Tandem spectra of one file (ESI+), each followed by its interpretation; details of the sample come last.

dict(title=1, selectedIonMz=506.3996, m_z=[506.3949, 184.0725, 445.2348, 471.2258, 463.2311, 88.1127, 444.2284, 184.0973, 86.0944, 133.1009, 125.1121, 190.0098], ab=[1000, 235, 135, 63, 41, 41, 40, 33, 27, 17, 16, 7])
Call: By mass alone: 133.1009 C10H13+, 88.1127 C5H14N+. Observed at 173 s.

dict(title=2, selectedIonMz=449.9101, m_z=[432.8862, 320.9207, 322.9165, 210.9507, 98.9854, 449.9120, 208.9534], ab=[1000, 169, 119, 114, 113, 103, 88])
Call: Likely inorganic or metal-containing ion. Estimated probability 0.80. Observed at 48 s.

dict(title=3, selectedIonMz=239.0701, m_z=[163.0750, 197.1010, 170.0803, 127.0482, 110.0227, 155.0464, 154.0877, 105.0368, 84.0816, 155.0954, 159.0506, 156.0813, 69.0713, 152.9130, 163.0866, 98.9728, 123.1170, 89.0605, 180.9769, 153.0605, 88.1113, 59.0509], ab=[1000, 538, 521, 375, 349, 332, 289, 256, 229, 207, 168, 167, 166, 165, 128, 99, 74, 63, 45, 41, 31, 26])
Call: By mass alone: 89.0605 C4H9O2+, 84.0816 C5H10N+. Commonly read as 84.0816 (lysine or pipecolate immonium), though other structures fit. Observed at 63 s.

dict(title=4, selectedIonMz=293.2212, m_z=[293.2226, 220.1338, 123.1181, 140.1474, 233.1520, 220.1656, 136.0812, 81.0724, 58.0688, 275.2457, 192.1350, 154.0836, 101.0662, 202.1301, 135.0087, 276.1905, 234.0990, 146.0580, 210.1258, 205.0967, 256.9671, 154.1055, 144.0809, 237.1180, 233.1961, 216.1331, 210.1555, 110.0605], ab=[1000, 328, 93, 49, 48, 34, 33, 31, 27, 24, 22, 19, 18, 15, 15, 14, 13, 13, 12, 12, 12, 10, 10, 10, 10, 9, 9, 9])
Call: Ion C17H29N2O2+, likely [M+H]+ of C17H28N2O2; structure open. A better scan would help confirm this. Estimated probability 0.75. Observed at 26 s.
Assigned peaks: 123.1181 = C9H15+; 220.1338 = C13H18NO2+ (loss of C4H11N); 293.2226 = C17H29N2O2+ precursor
Structure candidates for C17H28N2O2 [M+H]+, most likely first: 0.29 endomide, CCN(CC)C(=O)C1C2C=CC(C2)C1C(=O)N(CC)CC; 0.17 CC1(C)CC(N2C(=O)C3CCCCC3C2=O)CC(C)(C)N1; 0.54 other

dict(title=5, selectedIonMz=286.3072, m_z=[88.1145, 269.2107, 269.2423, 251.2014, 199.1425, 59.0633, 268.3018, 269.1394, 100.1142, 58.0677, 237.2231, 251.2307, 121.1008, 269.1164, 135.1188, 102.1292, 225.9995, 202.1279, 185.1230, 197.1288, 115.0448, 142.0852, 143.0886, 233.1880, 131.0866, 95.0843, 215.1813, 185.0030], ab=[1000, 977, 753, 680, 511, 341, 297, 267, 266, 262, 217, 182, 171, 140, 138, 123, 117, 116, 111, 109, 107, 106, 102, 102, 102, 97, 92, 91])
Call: Unassigned. Observed at 228 s.

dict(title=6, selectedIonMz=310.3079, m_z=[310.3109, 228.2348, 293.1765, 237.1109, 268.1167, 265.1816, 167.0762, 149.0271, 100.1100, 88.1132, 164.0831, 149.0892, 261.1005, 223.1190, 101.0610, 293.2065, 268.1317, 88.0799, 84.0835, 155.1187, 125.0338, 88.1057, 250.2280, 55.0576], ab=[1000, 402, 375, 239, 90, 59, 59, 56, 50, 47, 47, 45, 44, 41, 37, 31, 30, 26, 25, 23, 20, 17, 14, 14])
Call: Ion formula probably C20H40NO+. A better scan would help confirm this. Observed at 193 s.

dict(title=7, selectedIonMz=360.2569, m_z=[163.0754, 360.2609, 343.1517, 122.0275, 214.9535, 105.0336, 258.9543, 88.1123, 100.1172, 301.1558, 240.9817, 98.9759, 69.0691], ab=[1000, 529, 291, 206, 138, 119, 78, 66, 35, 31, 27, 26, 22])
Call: Formula candidates: C19H38NO3S+ (score 0.54, explains 44%). Top candidate: [M+H]+ of C19H37NO3S. Under C19H38NO3S+: assigned ions: 163.0754 C10H11O2+, 122.0275 C3H8NO2S+, 105.0336 C7H5O+, 88.1123 C5H14N+. Observed at 80 s.

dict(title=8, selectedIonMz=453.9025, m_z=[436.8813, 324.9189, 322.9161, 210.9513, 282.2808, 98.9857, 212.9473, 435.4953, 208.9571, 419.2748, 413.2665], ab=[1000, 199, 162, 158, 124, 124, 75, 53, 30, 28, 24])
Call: Likely inorganic or metal-containing ion. Estimated probability 0.80. Observed at 48 s.

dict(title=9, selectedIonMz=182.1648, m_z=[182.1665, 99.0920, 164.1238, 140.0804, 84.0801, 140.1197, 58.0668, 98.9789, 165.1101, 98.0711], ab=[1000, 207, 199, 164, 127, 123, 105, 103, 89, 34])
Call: Ion formula probably C10H20N3+. Observed at 201 s.

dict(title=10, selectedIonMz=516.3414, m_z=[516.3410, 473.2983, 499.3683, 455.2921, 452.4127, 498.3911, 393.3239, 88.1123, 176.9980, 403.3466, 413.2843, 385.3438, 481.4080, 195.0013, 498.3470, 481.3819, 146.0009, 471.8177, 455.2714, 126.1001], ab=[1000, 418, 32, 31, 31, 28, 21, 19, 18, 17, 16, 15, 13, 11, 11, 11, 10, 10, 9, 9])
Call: Probably LPE O-20:1, C25H52NO6P, as [M+Na]+. This ion alone may not settle the call. Estimated probability 0.81. Observed at 231 s.
Assigned peaks: 88.1123 = C5H14N+; 455.2921 = C23H45NaO5P+ (loss of C2H7NO); 473.2983 = C23H47NaO6P+ (loss of C2H5N); 516.3410 = C25H52NNaO6P+ precursor

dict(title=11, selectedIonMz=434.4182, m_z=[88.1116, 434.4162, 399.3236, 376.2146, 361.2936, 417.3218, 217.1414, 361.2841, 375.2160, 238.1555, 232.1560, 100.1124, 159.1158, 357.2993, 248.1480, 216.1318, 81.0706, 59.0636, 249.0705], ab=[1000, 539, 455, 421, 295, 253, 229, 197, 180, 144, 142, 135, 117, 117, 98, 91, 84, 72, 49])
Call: By mass alone: 100.1124 C6H14N+, 88.1116 C5H14N+, 81.0706 C6H9+. Observed at 169 s.

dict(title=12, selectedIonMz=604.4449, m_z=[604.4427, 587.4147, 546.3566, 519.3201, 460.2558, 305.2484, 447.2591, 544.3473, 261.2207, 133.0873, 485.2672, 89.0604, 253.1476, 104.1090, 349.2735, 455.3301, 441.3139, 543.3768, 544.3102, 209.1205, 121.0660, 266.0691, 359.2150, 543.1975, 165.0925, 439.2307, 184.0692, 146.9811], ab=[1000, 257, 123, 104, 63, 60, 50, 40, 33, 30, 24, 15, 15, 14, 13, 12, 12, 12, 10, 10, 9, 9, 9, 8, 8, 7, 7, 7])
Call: Ion formula probably C32H62NO9+. Estimated probability 0.59. Observed at 94 s.
Assigned peaks: 261.2207 = C18H29O+; 305.2484 = C20H33O2+; 447.2591 = C22H39O9+; 587.4147 = C32H59O9+ (loss of NH3); 604.4427 = C32H62NO9+ precursor
Structure candidates for C32H58O9 [M+NH4]+, most likely first: 0.17 CCCCCCCCCCc1ccc(OCCOCCOCCOCCOCCOCCOCCOCCO)cc1 (in silico); 0.83 other

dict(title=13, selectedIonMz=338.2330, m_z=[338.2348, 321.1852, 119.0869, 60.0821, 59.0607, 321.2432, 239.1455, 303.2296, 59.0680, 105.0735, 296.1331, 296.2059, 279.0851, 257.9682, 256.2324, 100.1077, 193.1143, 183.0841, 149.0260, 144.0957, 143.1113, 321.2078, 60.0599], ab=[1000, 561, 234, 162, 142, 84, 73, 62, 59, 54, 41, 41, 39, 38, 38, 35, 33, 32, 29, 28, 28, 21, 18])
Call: By mass alone: 119.0869 C9H11+, 59.0607 C2H7N2+. Observed at 65 s.

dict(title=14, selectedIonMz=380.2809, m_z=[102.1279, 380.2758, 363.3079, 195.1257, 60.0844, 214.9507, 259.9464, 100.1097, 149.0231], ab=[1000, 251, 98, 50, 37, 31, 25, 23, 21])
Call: By mass alone: 102.1279 C6H16N+. Formula candidates: C22H38NO4+ (score 0.22, explains 49%). Observed at 65 s.

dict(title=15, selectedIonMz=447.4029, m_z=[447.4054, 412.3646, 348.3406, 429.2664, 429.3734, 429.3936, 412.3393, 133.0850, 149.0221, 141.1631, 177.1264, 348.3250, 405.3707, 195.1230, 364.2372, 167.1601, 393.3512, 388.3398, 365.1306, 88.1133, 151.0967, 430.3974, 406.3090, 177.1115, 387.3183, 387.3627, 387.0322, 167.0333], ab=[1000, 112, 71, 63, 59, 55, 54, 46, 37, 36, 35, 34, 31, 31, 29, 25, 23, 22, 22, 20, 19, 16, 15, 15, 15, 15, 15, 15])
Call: Losses from the precursor: H2O to 429.3936. By mass alone: 141.1631 C10H21+, 88.1133 C5H14N+. Observed at 275 s.

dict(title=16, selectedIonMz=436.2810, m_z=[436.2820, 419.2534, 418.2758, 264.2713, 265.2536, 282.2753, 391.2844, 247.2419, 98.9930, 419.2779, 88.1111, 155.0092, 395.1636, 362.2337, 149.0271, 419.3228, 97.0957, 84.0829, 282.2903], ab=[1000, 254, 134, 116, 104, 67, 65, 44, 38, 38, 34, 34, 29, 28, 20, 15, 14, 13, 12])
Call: Ion formula C21H43NO6P+; adduct and structure open. A better scan would help confirm this. Observed at 91 s.

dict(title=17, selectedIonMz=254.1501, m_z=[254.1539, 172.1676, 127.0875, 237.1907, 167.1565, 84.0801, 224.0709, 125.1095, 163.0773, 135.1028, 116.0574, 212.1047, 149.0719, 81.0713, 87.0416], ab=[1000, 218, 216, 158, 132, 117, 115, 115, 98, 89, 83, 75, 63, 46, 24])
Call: Losses from the precursor: C3H6 to 212.1047. By mass alone: 127.0875 C6H11N2O+, 84.0801 C5H10N+. Commonly read as 84.0801 (lysine or pipecolate immonium), though other structures fit. Observed at 75 s.

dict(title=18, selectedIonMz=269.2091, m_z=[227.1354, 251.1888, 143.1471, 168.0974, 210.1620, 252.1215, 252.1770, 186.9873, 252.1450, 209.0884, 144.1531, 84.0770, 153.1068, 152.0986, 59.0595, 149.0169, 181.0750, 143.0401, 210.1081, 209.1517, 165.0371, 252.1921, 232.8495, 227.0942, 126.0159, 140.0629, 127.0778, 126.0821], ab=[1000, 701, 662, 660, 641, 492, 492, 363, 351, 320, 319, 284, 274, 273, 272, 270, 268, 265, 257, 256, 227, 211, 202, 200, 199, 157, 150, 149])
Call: By mass alone: 59.0595 C2H7N2+. Observed at 16 s.

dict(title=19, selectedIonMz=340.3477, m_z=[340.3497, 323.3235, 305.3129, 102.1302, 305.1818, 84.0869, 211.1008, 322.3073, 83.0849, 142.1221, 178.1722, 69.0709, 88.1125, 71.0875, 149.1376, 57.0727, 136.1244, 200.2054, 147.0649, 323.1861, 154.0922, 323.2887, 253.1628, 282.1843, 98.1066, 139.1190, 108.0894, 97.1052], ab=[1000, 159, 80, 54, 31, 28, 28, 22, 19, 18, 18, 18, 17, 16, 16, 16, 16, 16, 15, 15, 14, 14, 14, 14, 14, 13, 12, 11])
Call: Losses from the precursor: NH3 to 323.3235, H2O + NH3 to 305.3129. By mass alone: 88.1125 C5H14N+, 83.0849 C6H11+, 69.0709 C5H9+. Observed at 273 s.

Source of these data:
Organism: Mus musculus
Genotype: db/m
Enos background: +/+
Material: sciatic nerve
Health: control
Study: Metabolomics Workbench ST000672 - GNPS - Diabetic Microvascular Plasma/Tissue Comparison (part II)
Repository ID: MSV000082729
